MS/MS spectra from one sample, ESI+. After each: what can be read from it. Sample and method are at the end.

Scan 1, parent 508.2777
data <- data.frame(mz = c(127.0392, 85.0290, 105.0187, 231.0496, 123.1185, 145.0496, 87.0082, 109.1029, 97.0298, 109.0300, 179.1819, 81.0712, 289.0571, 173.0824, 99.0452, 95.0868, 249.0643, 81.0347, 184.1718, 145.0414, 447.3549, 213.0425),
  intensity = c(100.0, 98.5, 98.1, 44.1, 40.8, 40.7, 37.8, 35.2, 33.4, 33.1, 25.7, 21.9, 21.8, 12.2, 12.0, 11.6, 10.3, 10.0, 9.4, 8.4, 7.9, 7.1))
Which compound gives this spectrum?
Low-mass fragments fit 173.0824 C9H9N4+, 127.0392 C6H7O3+, 105.0187 C3H5O4+, 87.0082 C3H3O3+, 85.0290 C4H5O2+. No confident formula. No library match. Retention 3.7 min.

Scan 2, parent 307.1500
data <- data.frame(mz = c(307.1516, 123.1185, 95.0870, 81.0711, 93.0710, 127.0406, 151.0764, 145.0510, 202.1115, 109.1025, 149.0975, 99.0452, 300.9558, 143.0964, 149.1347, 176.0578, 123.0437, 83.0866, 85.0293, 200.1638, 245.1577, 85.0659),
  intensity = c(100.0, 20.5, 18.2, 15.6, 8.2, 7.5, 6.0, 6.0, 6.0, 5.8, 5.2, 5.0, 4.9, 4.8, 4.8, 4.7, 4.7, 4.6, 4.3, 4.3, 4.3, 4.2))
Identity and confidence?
Low-mass fragments fit 145.0510 C7H5N4+, 85.0293 C4H5O2+. No confident formula. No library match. Retention 3.8 min.

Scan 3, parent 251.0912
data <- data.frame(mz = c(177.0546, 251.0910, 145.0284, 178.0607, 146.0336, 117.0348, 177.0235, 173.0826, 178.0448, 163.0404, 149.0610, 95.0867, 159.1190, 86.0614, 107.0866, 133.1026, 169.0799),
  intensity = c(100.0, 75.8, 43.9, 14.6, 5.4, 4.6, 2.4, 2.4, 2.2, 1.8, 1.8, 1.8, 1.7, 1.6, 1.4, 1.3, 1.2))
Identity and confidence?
Formula candidates: C13H15O5+ (score 0.84, explains 42%). The first would be C13H14O5 as [M+H]+. Assuming C13H15O5+: main product ions: 177.0546 C10H9O3+, 145.0284 C9H5O2+. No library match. Retention 3.8 min.

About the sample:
Species: Zea mays
Mass spectrometer: Q-Exactive
Sample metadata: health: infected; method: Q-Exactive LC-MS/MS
Data set: 3D-Maize I
Tags: Maize, Metabolomics, LC-MS/MS
